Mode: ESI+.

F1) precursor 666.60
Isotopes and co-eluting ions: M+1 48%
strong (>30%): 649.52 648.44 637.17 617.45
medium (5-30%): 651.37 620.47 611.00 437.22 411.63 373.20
Best ion formula, uncertain: C41H80NO5+. This spectrum alone may not be enough to confirm it. It comes off at 96.3 min. Collision energy 35.

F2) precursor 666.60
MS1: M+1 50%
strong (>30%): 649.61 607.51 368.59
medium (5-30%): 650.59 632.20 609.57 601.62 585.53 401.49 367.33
Best ion formula, uncertain: C41H80NO5+. This spectrum alone may not be enough to confirm it. It comes off at 96.4 min. Collision energy 35.

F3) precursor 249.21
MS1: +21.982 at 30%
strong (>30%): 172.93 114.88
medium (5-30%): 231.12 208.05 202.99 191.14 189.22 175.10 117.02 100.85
Best ion formula, uncertain: C13H29O4+. This spectrum alone may not be enough to confirm it. It comes off at 96.5 min. Collision energy 35.

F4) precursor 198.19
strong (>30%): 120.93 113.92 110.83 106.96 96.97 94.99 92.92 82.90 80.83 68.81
Best ion formula, uncertain: C12H24NO+. This spectrum alone may not be enough to confirm it. It comes off at 97.0 min. Collision energy 35.

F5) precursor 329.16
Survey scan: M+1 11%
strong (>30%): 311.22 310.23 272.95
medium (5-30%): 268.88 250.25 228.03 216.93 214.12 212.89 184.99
Best ion formula, uncertain: C14H26NaO7+. This spectrum alone may not be enough to confirm it. It comes off at 97.5 min. Collision energy 35.

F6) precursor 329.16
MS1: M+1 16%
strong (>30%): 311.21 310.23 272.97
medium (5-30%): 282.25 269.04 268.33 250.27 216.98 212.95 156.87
Best ion formula, uncertain: C16H25O7+. This spectrum alone may not be enough to confirm it. It comes off at 97.5 min. Collision energy 35.

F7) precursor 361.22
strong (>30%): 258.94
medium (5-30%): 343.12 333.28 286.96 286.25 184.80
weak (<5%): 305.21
Best ion formula, uncertain: C18H33O7+. This spectrum alone may not be enough to confirm it. It comes off at 97.6 min. Collision energy 35.

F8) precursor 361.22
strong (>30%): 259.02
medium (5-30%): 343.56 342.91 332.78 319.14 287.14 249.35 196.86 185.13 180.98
Best ion formula, uncertain: C18H33O7+. This spectrum alone may not be enough to confirm it. It comes off at 97.6 min. Collision energy 35.

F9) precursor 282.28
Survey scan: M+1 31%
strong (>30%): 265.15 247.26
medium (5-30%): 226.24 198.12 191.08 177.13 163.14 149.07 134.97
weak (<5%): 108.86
Best ion formula, uncertain: C18H36NO+. This spectrum alone may not be enough to confirm it. It comes off at 98.3 min. Collision energy 35.

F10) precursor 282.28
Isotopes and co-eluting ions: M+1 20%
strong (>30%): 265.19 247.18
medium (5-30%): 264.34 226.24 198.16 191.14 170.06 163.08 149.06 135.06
Best ion formula, uncertain: C18H36NO+. This spectrum alone may not be enough to confirm it. It comes off at 98.4 min. Collision energy 35.

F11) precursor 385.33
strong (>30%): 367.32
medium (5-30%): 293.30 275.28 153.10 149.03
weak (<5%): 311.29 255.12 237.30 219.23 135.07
Best ion formula, uncertain: C23H45O4+. This spectrum alone may not be enough to confirm it. (p = 0.65). It comes off at 98.5 min. Collision energy 35.

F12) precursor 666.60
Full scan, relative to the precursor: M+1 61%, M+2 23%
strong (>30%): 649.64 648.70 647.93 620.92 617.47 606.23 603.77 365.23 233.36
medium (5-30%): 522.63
Best ion formula, uncertain: C41H80NO5+. This spectrum alone may not be enough to confirm it. It comes off at 98.6 min. Collision energy 35.

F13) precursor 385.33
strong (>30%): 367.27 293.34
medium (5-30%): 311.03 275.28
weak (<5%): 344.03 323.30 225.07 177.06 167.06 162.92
Best ion formula, uncertain: C23H45O4+. This spectrum alone may not be enough to confirm it. It comes off at 98.7 min. Collision energy 35.

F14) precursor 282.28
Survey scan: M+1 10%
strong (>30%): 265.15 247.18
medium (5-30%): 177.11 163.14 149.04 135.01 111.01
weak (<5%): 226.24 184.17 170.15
Best ion formula, uncertain: C18H36NO+. This spectrum alone may not be enough to confirm it. It comes off at 98.8 min. Collision energy 35.

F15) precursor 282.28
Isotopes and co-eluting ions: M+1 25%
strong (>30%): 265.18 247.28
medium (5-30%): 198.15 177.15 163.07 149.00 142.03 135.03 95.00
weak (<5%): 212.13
Best ion formula, uncertain: C18H36NO+. This spectrum alone may not be enough to confirm it. It comes off at 98.9 min. Collision energy 35.

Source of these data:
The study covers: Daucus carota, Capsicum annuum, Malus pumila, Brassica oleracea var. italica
Instrument: LTQ-FT (Thermo Fisher Scientific)
Run details: organism: Fragaria x ananassa; tissue: fruit; isolate: KDRI2022_SE62_KP015
Title: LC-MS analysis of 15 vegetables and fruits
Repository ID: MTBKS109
